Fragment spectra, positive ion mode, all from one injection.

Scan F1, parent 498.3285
70.0654 → 940 C4H8N+
72.0810 → 370 C4H10N+
86.0965 → 346 C5H12N+
110.0713 → 42 C5H8N3+
120.0809 → 52 C8H10N+
129.1024 → 29
143.1179 → 202 C7H15N2O+
171.1127 → 158 C8H15N2O2+
183.1488 → 36
215.1391 → 74 C10H19N2O3+
229.1547 → 1000 C11H21N2O3+
230.1580 → 58
270.1812 → 42 C13H24N3O3+
328.2234 → 30
Tentatively CCC(C)C(N)C(=O)NC(C(=O)N1CCCC1C(=O)NC(C(=O)NC(C)C(=O)O)C(C)C)C(C)C or a related isomer (C24H43N5O6, [M+H]+). Elutes at 192 s.

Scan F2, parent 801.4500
70.0654 → 810 C4H8N+
72.0810 → 328 C4H10N+
86.0965 → 1000 C5H12N+
120.0806 → 141 C8H10N+
147.0764 → 153 C5H11N2O3+
169.1340 → 121 C9H17N2O+
171.1130 → 83 C8H15N2O2+
181.0975 → 104 C9H13N2O2+
185.1284 → 105 C9H17N2O2+
185.1650 → 147 C10H21N2O+
197.1284 → 187 C10H17N2O2+
199.1078 → 113 C9H15N2O3+
201.1228 → 118 C9H17N2O3+
229.1188 → 122
Likely formula C39H60N8O10 ([M+H]+, ion C39H61N8O10+). Elutes at 192 s.

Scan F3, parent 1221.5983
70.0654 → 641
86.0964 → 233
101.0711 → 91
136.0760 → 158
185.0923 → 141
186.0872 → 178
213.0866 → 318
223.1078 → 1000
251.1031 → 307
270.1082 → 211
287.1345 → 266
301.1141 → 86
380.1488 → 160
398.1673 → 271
Low-mass fragments fit 136.0760 C8H10NO+, 101.0711 C4H9N2O+, 86.0964 C5H12N+, 70.0654 C4H8N+. Elutes at 193 s.

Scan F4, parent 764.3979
70.0654 → 1000 C4H8N+
72.0810 → 297 C4H10N+
86.0965 → 94 C5H12N+
125.0709 → 504 C6H9N2O+
136.0757 → 620 C8H10NO+
159.0916 → 401 C10H11N2+
171.1492 → 297 C9H19N2O+
199.1440 → 219 C10H19N2O2+
256.1452 → 475 C15H18N3O+
284.1390 → 591 C16H18N3O2+
289.1177 → 198 C15H17N2O4+
306.1443 → 134 C15H20N3O4+
385.1872 → 142
403.1977 → 510
[M+H]+ of C39H53N7O9; probably CC(C)C(N)C(=O)NC(C(=O)NC(Cc1ccc(O)cc1)C(=O)N1CCCC1C(=O)NC(Cc1c[nH]c2ccccc12)C(=O)NC(C(=O)O)C(C)O)C(C)C or a near isomer. Likely class: Polypeptides. Elutes at 193 s.
Chance of each structure for C39H53N7O9 [M+H]+: CC(C)C(N)C(=O)NC(C(=O)NC(Cc1ccc(O)cc1)C(=O)N1CCCC1C(=O)NC(Cc1c[nH]c2ccccc12)C(=O)NC(C(=O)O)C(C)O)C(C)C (78%) | other (22%)

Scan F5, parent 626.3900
70.0654 → 1000 C4H8N+
72.0811 → 266 C4H10N+
86.0965 → 696 C5H12N+
110.0713 → 122 C5H8N3+
120.0808 → 315 C8H10N+
136.0757 → 78 C8H10NO+
155.0816 → 184 C7H11N2O2+
177.1022 → 118 C10H13N2O+
212.1031 → 419 C9H14N3O3+
229.1548 → 219 C11H21N2O3+
263.1393 → 75 C14H19N2O3+
297.1915 → 235
325.1877 → 184 C15H25N4O4+
438.2697 → 80 C21H36N5O5+
Tentatively CCC(C)C(NC(=O)CNC(=O)C(CC(C)C)NC(=O)C1CCCN1)C(=O)NC(C(=O)NCC(=O)NCC(=O)O)C(C)CC or a related isomer (C29H51N7O8, [M+H]+). Elutes at 194 s.

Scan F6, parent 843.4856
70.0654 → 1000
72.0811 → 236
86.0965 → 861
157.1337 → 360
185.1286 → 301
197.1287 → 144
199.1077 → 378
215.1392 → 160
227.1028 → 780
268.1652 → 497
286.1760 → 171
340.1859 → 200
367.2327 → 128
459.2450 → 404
Low-mass fragments fit 157.1337 C8H17N2O+, 86.0965 C5H12N+, 72.0811 C4H10N+, 70.0654 C4H8N+. Elutes at 194 s.

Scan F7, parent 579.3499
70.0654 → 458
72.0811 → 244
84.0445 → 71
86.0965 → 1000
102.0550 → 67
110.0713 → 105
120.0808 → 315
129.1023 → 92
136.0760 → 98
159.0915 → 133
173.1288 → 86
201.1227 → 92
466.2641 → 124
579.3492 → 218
Low-mass fragments fit 173.1288 C8H17N2O2+, 159.0915 C10H11N2+, 136.0760 C8H10NO+, 120.0808 C8H10N+, 110.0713 C5H8N3+, 102.0550 C4H8NO2+, 86.0965 C5H12N+, 84.0445 C4H6NO+, 72.0811 C4H10N+, 70.0654 C4H8N+. Tentative formulas, best first: C28H47N6O7+ (score 0.29, explains 94%). Elutes at 194 s.

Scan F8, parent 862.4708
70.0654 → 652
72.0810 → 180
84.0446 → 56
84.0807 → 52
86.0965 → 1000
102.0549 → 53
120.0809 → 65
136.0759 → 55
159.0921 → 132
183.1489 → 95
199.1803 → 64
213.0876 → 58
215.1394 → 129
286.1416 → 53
Low-mass fragments fit 159.0921 C10H11N2+, 136.0759 C8H10NO+, 120.0809 C8H10N+, 102.0549 C4H8NO2+, 86.0965 C5H12N+, 84.0807 C5H10N+, 84.0446 C4H6NO+, 72.0810 C4H10N+, 70.0654 C4H8N+. Elutes at 195 s.

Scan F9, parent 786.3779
70.0654 → 733 C4H8N+
72.0811 → 317 C4H10N+
84.0447 → 136 C4H6NO+
86.0965 → 1000 C5H12N+
101.0709 → 127 C4H9N2O+
110.0713 → 110 C5H8N3+
120.0807 → 173 C8H10N+
129.1021 → 112
215.1389 → 161 C10H19N2O3+
356.1940 → 117
402.2008 → 101
499.2524 → 188
639.3265 → 132
786.3820 → 110 precursor
[M+Na]+ of C39H53N7O9; probably CC(C)C(N)C(=O)NC(C(=O)NC(Cc1ccc(O)cc1)C(=O)N1CCCC1C(=O)NC(Cc1c[nH]c2ccccc12)C(=O)NC(C(=O)O)C(C)O)C(C)C or a near isomer. Another ion of the same compound would help confirm this. Elutes at 195 s.

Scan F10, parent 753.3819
70.0654 → 1000 C4H8N+
72.0810 → 110 C4H10N+
86.0965 → 334 C5H12N+
120.0808 → 306 C8H10N+
136.0757 → 341 C8H10NO+
183.1492 → 528 C10H19N2O+
211.1441 → 319 C11H19N2O2+
219.1494 → 225 C13H19N2O+
229.1546 → 64 C11H21N2O3+
233.1286 → 71 C13H17N2O2+
247.1268 → 55
247.1452 → 100
344.1815 → 485 C15H26N3O6+
507.2470 → 69
Likely formula C38H52N6O10 ([M+H]+, ion C38H53N6O10+). Elutes at 195 s.

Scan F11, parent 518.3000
70.0654 → 435 C4H8N+
72.0811 → 114 C4H10N+
86.0965 → 1000 C5H12N+
110.0714 → 68 C5H8N3+
120.0808 → 105 C8H10N+
159.0917 → 229 C10H11N2+
188.0707 → 240 C11H10NO2+
199.1803 → 256 C11H23N2O+
201.1234 → 67 C9H17N2O3+
205.0972 → 190 C11H13N2O2+
227.1750 → 94 C12H23N2O2+
229.1550 → 69 C11H21N2O3+
272.1770 → 94
292.1291 → 292 C14H18N3O4+
Likely formula C26H39N5O6 ([M+H]+, ion C26H40N5O6+). Elutes at 195 s.

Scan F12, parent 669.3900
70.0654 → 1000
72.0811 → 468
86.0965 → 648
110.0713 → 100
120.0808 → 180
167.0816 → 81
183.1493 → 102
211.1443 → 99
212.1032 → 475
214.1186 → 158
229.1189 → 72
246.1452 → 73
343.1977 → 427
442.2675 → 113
Low-mass fragments fit 167.0816 C8H11N2O2+, 120.0808 C8H10N+, 110.0713 C5H8N3+, 86.0965 C5H12N+, 72.0811 C4H10N+, 70.0654 C4H8N+. Elutes at 196 s.

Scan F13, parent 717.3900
70.0654 → 727 C4H8N+
72.0810 → 212 C4H10N+
84.0445 → 305 C4H6NO+
86.0965 → 592 C5H12N+
101.0710 → 1000 C4H9N2O+
120.0807 → 168 C8H10N+
143.1180 → 520 C7H15N2O+
167.0815 → 121 C8H11N2O2+
169.1336 → 395 C9H17N2O+
171.1128 → 353 C8H15N2O2+
185.0921 → 133 C8H13N2O3+
197.1284 → 298 C10H17N2O2+
272.1603 → 506 C12H22N3O4+
299.1711 → 442
Likely formula C34H52N8O9 ([M+H]+, ion C34H53N8O9+). Elutes at 196 s.

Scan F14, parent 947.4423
70.0654 → 1000 C4H8N+
86.0965 → 613 C5H12N+
87.0554 → 75 C3H7N2O+
120.0807 → 247 C8H10N+
133.0610 → 73 C4H9N2O3+
187.1438 → 137 C9H19N2O2+
201.1227 → 77 C9H17N2O3+
202.0824 → 84 C7H12N3O4+
213.0870 → 43 C9H13N2O4+
217.1338 → 600 C13H17N2O+
229.1186 → 95
230.0779 → 120
245.1286 → 368 C14H17N2O2+
327.1288 → 117
Tentative composition C42H63N10O15+. Elutes at 196 s.

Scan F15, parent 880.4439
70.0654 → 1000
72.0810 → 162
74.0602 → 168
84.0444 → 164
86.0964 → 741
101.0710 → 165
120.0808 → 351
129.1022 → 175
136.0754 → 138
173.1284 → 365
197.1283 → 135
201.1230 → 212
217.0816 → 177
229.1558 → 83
Low-mass fragments fit 173.1284 C8H17N2O2+, 120.0808 C8H10N+, 101.0710 C4H9N2O+, 86.0964 C5H12N+, 84.0444 C4H6NO+, 74.0602 C3H8NO+, 72.0810 C4H10N+, 70.0654 C4H8N+. Elutes at 197 s.

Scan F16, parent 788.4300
70.0654 → 428 C4H8N+
84.0445 → 177 C4H6NO+
86.0965 → 1000 C5H12N+
101.0709 → 369 C4H9N2O+
120.0808 → 149 C8H10N+
143.1179 → 149 C7H15N2O+
169.1336 → 356 C9H17N2O+
197.1285 → 273 C10H17N2O2+
231.1130 → 193 C13H15N2O2+
242.1499 → 271 C11H20N3O3+
272.1603 → 340 C12H22N3O4+
276.1342 → 150 C14H18N3O3+
419.2293 → 134
517.2774 → 107
Likely formula C37H57N9O10 ([M+H]+, ion C37H58N9O10+). Elutes at 198 s.

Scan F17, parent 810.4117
70.0654 → 1000 C4H8N+
72.0810 → 300 C4H10N+
86.0966 → 823 C5H12N+
110.0714 → 192 C5H8N3+
120.0809 → 345 C8H10N+
136.0757 → 141 C8H10NO+
173.0923 → 306 C7H13N2O3+
183.1494 → 134 C10H19N2O+
236.1376 → 195
281.1583 → 159
364.1958 → 966
392.1901 → 239
511.2636 → 782
810.4100 → 613 precursor
Likely formula C37H57N9O10 ([M+Na]+, ion C37H57N9NaO10+). Another ion of the same compound would help confirm this. Elutes at 199 s.

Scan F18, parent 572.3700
70.0654 → 238 C4H8N+
72.0810 → 283 C4H10N+
86.0965 → 1000 C5H12N+
129.1021 → 49
183.1131 → 81
185.1648 → 407
199.1805 → 63
213.1597 → 350
215.1391 → 187
228.1344 → 61
229.1181 → 151
243.1339 → 258
326.2432 → 56
360.2129 → 52
Tentative composition C30H55NO7P+. This spectrum alone may not be enough to confirm it. Elutes at 199 s.

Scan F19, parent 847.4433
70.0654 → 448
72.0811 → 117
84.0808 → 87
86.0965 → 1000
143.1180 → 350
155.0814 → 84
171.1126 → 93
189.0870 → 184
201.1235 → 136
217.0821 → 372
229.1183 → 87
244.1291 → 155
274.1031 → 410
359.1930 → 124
Low-mass fragments fit 171.1126 C8H15N2O2+, 155.0814 C7H11N2O2+, 143.1180 C7H15N2O+, 86.0965 C5H12N+, 84.0808 C5H10N+, 72.0811 C4H10N+, 70.0654 C4H8N+. Elutes at 199 s.

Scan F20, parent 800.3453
70.0655 → 342 C4H8N+
72.0809 → 85 C4H10N+
86.0965 → 406 C5H12N+
120.0808 → 1000 C8H10N+
132.1018 → 56 C6H14NO2+
136.0753 → 76 C8H10NO+
207.1130 → 251 C11H15N2O2+
217.0971 → 83 C12H13N2O2+
217.1187 → 65
235.1081 → 165 C12H15N2O3+
263.1024 → 210 C13H15N2O4+
320.1248 → 56
332.1235 → 88 C16H18N3O5+
350.1331 → 61
Tentative composition C37H50N7O13+. Elutes at 200 s.

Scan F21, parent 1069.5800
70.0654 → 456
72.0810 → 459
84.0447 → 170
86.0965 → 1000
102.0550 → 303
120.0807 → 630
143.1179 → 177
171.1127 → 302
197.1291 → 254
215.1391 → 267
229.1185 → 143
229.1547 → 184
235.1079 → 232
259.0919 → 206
Low-mass fragments fit 171.1127 C8H15N2O2+, 143.1179 C7H15N2O+, 120.0807 C8H10N+, 102.0550 C4H8NO2+, 86.0965 C5H12N+, 84.0447 C4H6NO+, 72.0810 C4H10N+, 70.0654 C4H8N+. Elutes at 200 s.

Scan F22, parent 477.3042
70.0654 → 934 C4H8N+
72.0811 → 367 C4H10N+
84.0445 → 99 C4H6NO+
86.0965 → 1000 C5H12N+
110.0713 → 170 C5H8N3+
116.0707 → 127 C5H10NO2+
120.0808 → 457 C8H10N+
138.0523 → 114 C5H9NNaO2+
199.1807 → 103 C11H23N2O+
229.1544 → 181 C11H21N2O3+
263.1381 → 107 C14H19N2O3+
267.1675 → 202 C12H24N2NaO3+
364.2206 → 377 C17H31N3NaO4+
477.3048 → 857 precursor
Tentative composition C23H42N4NaO5+. Elutes at 201 s.

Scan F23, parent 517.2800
70.0654 → 993 C4H8N+
72.0811 → 121 C4H10N+
84.0445 → 99 C4H6NO+
86.0965 → 1000 C5H12N+
87.0999 → 49
101.0710 → 97 C4H9N2O+
102.0551 → 54 C4H8NO2+
120.0808 → 318 C8H10N+
143.1183 → 77 C7H15N2O+
159.0919 → 70 C10H11N2+
199.1805 → 162 C11H23N2O+
203.1028 → 338 C8H15N2O4+
227.1755 → 77 C12H23N2O2+
229.1551 → 53 C11H21N2O3+
Tentative composition C22H41N6O6S+. This spectrum alone may not be enough to confirm it. Elutes at 201 s.
Chance of each structure for C22H40N6O6S [M+H]+: CSCCC(NC(=O)C(C)N)C(=O)NC(C)C(=O)N1CCCC1C(=O)NC(CCCCN)C(=O)O (in silico) (13%) | other (87%)

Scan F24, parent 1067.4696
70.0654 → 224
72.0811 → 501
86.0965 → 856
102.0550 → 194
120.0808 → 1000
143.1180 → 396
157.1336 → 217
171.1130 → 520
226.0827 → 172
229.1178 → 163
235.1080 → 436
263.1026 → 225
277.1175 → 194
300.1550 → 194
Low-mass fragments fit 171.1130 C8H15N2O2+, 157.1336 C8H17N2O+, 143.1180 C7H15N2O+, 120.0808 C8H10N+, 102.0550 C4H8NO2+, 86.0965 C5H12N+, 72.0811 C4H10N+, 70.0654 C4H8N+. Elutes at 201 s.

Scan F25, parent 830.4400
70.0655 → 1000 C4H8N+
72.0810 → 394 C4H10N+
86.0601 → 240 C4H8NO+
86.0965 → 967 C5H12N+
120.0808 → 183 C8H10N+
127.0867 → 365 C6H11N2O+
143.0815 → 165 C6H11N2O2+
155.0816 → 391 C7H11N2O2+
171.0764 → 828 C7H11N2O3+
242.1503 → 206 C11H20N3O3+
263.1388 → 418 C14H19N2O3+
270.1447 → 184 C12H20N3O4+
320.1606 → 206
589.2997 → 263
Likely formula C39H59N9O11 ([M+H]+, ion C39H60N9O11+). Elutes at 202 s.

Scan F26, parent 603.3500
70.0654 → 692 C4H8N+
72.0811 → 158 C4H10N+
86.0965 → 1000 C5H12N+
120.0808 → 158 C8H10N+
131.1178 → 62 C6H15N2O+
159.0916 → 61 C10H11N2+
201.1234 → 98 C9H17N2O3+
215.1392 → 344 C10H19N2O3+
217.1355 → 94
229.1189 → 70
229.1546 → 124 C11H21N2O3+
242.1499 → 160 C11H20N3O3+
243.1342 → 87 C11H19N2O4+
362.2067 → 72 C19H28N3O4+
Likely formula C30H46N6O7 ([M+H]+, ion C30H47N6O7+). This scan alone may not settle the call. Elutes at 202 s.

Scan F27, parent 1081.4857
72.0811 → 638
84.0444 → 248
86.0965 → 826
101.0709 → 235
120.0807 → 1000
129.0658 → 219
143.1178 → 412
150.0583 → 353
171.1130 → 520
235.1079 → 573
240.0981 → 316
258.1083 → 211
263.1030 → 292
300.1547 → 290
Low-mass fragments fit 171.1130 C8H15N2O2+, 143.1178 C7H15N2O+, 129.0658 C5H9N2O2+, 120.0807 C8H10N+, 101.0709 C4H9N2O+, 86.0965 C5H12N+, 84.0444 C4H6NO+, 72.0811 C4H10N+. Elutes at 202 s.

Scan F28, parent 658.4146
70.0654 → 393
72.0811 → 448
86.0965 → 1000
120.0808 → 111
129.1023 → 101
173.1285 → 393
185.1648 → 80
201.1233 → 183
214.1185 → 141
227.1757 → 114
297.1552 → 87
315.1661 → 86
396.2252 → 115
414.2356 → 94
Low-mass fragments fit 173.1285 C8H17N2O2+, 120.0808 C8H10N+, 86.0965 C5H12N+, 72.0811 C4H10N+, 70.0654 C4H8N+. Elutes at 203 s.

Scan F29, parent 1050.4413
70.0655 → 107 C4H8N+
72.0810 → 107 C4H10N+
86.0965 → 279 C5H12N+
120.0808 → 916 C8H10N+
136.0757 → 1000 C8H10NO+
143.1178 → 50 C7H15N2O+
159.0917 → 61 C10H11N2+
201.1236 → 79 C9H17N2O3+
207.1130 → 172 C11H15N2O2+
235.1076 → 83 C12H15N2O3+
283.1441 → 273 C17H19N2O2+
311.1389 → 76 C18H19N2O3+
320.1244 → 111
332.1253 → 93
Tentative composition C49H64N9O17+. Elutes at 203 s.

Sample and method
Source: Mus musculus
Instrument: Q Exactive
Material: duodenum
Method: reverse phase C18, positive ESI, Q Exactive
Extract: methanol-water (1:1)
Project: ABX 3D Mouse Plates 1-16
Keywords: 3DMouse
Repository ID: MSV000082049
